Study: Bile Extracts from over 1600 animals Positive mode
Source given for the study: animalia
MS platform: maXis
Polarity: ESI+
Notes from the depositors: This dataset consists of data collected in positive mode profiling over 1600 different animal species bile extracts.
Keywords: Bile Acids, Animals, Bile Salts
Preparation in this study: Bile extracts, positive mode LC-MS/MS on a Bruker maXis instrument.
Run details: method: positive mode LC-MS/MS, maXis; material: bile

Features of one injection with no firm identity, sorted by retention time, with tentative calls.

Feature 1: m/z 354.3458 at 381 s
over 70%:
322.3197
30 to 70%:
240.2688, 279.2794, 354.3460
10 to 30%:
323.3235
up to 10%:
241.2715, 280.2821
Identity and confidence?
Ranked ion formulas (unconfirmed): C21H44N3O+ (score 0.33, explains 68%). Neutral losses: CH4O to 322.3197.

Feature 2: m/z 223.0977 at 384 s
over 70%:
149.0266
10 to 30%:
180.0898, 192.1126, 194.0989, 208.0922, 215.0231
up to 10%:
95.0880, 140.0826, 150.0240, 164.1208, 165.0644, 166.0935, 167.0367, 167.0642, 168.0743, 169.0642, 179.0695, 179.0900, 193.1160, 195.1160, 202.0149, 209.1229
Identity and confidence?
Ion formula probably C12H15O4+. A better scan would help confirm this. Much of the strong signal is not assigned to this ion.

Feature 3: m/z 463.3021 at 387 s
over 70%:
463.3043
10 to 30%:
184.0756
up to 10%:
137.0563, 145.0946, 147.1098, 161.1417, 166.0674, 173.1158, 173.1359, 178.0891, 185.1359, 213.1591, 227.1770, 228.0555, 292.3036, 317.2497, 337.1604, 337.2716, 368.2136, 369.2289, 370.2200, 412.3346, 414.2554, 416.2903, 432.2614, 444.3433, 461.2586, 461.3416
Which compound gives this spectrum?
Neutral losses: CH5N to 432.2614, C6H10O4 to 317.2497. Fragments with one fitting formula: 161.1417 C6H17N4O+.

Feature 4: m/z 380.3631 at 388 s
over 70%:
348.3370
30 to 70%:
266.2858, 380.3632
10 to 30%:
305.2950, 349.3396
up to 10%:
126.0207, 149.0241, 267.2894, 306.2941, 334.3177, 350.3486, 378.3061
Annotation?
Ranked ion formulas (unconfirmed): C23H46N3O+ (score 0.24, explains 53%). Neutral losses: CH4O to 348.3370.

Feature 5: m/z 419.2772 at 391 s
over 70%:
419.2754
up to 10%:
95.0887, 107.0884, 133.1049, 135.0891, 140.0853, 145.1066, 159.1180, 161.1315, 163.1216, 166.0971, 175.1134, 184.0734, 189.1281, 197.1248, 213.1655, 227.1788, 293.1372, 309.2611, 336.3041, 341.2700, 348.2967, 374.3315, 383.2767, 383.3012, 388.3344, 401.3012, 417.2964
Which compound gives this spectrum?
Neutral losses: HCl to 383.3012. Fragments with one fitting formula: 159.1180 C12H15+.

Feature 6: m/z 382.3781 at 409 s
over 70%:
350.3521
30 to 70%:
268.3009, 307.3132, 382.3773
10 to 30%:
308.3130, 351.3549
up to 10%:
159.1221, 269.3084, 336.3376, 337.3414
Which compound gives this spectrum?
Ranked ion formulas (unconfirmed): C23H48N3O+ (score 0.41, explains 63%). Neutral losses: CH4O to 350.3521.

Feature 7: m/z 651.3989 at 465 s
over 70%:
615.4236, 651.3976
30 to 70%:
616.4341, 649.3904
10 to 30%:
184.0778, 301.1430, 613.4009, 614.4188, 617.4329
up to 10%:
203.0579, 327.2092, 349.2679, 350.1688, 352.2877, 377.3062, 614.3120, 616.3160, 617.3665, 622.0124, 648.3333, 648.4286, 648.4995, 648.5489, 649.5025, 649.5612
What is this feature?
Ion C35H61ClNaO7+, likely [M+Na]+ of C35H61ClO7; structure open. A better scan would help confirm this. Confidence 0.81.
Candidates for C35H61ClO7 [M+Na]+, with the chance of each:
- CCC(CCC(C)C1CCC2C3CC(Cl)C4(O)CC(OC5OC(CO)C(O)C(O)C5O)CCC4(C)C3CCC12C)C(C)C (37%)
- not listed (63%)
Peak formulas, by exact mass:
- 651.3976: C35H61ClNaO7+ (precursor)
- 615.4236: C35H60NaO7+ (loss of HCl)

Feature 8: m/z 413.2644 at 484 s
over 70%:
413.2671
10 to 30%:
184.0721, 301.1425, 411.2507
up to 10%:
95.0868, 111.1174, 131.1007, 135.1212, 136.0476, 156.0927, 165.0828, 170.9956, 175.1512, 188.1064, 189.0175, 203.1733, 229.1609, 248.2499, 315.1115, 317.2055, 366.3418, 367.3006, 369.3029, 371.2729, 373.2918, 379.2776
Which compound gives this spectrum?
Neutral losses: H2S to 379.2776. Fragments with one fitting formula: 111.1174 C8H15+, 95.0868 C7H11+.
